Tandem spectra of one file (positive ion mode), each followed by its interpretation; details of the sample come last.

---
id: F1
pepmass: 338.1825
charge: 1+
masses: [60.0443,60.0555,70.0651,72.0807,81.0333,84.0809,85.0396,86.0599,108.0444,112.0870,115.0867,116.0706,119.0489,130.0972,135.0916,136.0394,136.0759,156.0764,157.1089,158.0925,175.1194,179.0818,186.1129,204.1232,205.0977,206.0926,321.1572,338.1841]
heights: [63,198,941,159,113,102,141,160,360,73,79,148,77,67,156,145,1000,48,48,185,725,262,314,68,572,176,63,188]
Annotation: [M+H]+ of C15H23N5O4; probably Kyotorphin, N=C(N)NCCCC(NC(=O)C(N)Cc1ccc(O)cc1)C(=O)O or a near isomer. Class: Carboxylic acids and derivatives. Confidence 0.77. It comes off at 1.0 min.
Fragment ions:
60.0443 C2H6NO+
70.0651 C4H8N+
72.0807 C4H10N+
81.0333 C5H5O+
84.0809 C5H10N+
85.0396 C3H5N2O+
86.0599 C4H8NO+
108.0444 C6H6NO+
112.0870 C5H10N3+
115.0867 C5H11N2O+
116.0706 C5H10NO2+
119.0489 C8H7O+
130.0972 C5H12N3O+
135.0916 C8H11N2+
136.0394 C7H6NO2+
136.0759 C8H10NO+
156.0764 C6H10N3O2+
157.1089 C6H13N4O+
158.0925 C6H12N3O2+
175.1194 C6H15N4O2+
179.0818 C9H11N2O2+
186.1129 C9H16NO3+
204.1232 C9H18NO4+
205.0977 C11H13N2O2+
206.0926 C10H12N3O2+
338.1841 C15H24N5O4+ (precursor)
Structure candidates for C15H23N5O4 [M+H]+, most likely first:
0.77 Kyotorphin, N=C(N)NCCCC(NC(=O)C(N)Cc1ccc(O)cc1)C(=O)O
0.23 something else

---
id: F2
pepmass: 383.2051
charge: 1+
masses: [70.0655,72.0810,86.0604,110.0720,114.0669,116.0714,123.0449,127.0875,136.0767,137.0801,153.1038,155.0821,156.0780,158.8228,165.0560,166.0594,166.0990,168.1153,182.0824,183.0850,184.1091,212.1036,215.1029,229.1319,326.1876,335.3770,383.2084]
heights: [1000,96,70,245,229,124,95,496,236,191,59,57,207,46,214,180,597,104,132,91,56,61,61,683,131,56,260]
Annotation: Best ion formula, uncertain: C16H27N6O5+. Confidence 0.63. It comes off at 1.1 min.
Fragment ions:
70.0655 C4H8N+
72.0810 C4H10N+
86.0604 C4H8NO+
110.0720 C5H8N3+
114.0669 C4H8N3O+
116.0714 C5H10NO2+
123.0449 C7H7O2+
127.0875 C6H11N2O+
136.0767 C8H10NO+
137.0801 C5H13O4+
155.0821 C7H11N2O2+
166.0990 C10H14O2+•
184.1091 C8H14N3O2+
212.1036 C9H14N3O3+
215.1029 C9H15N2O4+
383.2084 C16H27N6O5+ (precursor)

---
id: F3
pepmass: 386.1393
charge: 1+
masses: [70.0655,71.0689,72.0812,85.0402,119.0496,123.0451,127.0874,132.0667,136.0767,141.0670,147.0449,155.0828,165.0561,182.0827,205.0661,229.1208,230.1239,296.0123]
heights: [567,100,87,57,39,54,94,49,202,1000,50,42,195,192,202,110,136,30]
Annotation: By mass alone: 85.0402 C3H5N2O+, 72.0812 C4H10N+, 70.0655 C4H8N+. Possible markers: 70.0655 (proline immonium). No confident formula. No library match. It comes off at 1.0 min.

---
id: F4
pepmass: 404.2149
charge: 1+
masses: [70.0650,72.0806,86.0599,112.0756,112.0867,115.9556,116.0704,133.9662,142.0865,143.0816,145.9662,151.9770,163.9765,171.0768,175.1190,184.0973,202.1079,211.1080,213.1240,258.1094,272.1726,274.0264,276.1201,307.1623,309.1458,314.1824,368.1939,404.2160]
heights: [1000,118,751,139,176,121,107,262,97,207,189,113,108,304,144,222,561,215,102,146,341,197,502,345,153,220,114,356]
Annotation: Best ion formula, uncertain: C16H30N5O7+. This ion alone may not settle the call. Confidence 0.69. It comes off at 1.0 min.
Fragment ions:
70.0650 C4H8N+
72.0806 C4H10N+
86.0599 C4H8NO+
112.0756 C6H10NO+
112.0867 C5H10N3+
116.0704 C5H10NO2+
142.0865 C7H12NO2+
143.0816 C6H11N2O2+
171.0768 C7H11N2O3+
175.1190 C6H15N4O2+
184.0973 C9H14NO3+
211.1080 C10H15N2O3+
213.1240 C10H17N2O3+
258.1094 C10H16N3O5+
272.1726 C11H22N5O3+
276.1201 C10H18N3O6+
307.1623 C11H23N4O6+ (loss of C5H7NO)
309.1458 C15H21N2O5+ (loss of CH9N3O2)
314.1824 C13H24N5O4+ (loss of C3H6O3)
368.1939 C16H26N5O5+ (loss of 2 H2O)
404.2160 C16H30N5O7+ (precursor)

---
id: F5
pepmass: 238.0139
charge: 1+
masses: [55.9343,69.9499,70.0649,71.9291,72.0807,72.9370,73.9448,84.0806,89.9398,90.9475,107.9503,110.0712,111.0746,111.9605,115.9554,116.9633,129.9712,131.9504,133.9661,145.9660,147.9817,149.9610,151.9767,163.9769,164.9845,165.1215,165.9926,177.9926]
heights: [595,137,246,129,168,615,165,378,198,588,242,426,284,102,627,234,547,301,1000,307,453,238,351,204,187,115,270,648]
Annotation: Likely inorganic or metal-containing ion. Confidence 0.80. It comes off at 1.0 min.

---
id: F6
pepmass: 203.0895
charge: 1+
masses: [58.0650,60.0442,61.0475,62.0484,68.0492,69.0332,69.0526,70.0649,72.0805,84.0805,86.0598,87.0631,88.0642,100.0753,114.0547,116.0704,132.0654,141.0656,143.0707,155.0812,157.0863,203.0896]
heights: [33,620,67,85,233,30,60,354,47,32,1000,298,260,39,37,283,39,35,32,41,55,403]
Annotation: By mass alone: 86.0598 C4H8NO+, 70.0649 C4H8N+, 68.0492 C4H6N+, 60.0442 C2H6NO+. Possible markers: 70.0649 (proline immonium). No confident formula. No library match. It comes off at 1.0 min.

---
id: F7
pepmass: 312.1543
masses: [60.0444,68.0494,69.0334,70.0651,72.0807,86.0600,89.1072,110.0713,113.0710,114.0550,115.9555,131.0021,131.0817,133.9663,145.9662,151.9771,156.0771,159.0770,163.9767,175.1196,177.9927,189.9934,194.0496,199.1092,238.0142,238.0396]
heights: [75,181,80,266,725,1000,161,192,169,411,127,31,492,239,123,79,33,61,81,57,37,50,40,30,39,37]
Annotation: By mass alone: 159.0770 C6H11N2O3+, 131.0817 C5H11N2O2+, 114.0550 C5H8NO2+, 113.0710 C5H9N2O+, 110.0713 C5H8N3+, 89.1072 C4H13N2+, 86.0600 C4H8NO+, 72.0807 C4H10N+, 70.0651 C4H8N+, 69.0334 C4H5O+, 68.0494 C4H6N+, 60.0444 C2H6NO+. Possible markers: 110.0713 (histidine immonium), 70.0651 (proline immonium). No confident formula. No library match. It comes off at 1.0 min.

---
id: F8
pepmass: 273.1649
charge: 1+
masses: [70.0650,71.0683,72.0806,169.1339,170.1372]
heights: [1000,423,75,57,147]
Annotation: By mass alone: 169.1339 C9H17N2O+, 72.0806 C4H10N+, 70.0650 C4H8N+. Possible markers: 70.0650 (proline immonium). No confident formula. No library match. It comes off at 1.0 min.

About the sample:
Sample origin: Burkholderia
Acquired on: Orbitrap ID-X
Extract: butanol
Method: Orbitrap ID-X LC-MS/MS
Medium: 2S4G
Study: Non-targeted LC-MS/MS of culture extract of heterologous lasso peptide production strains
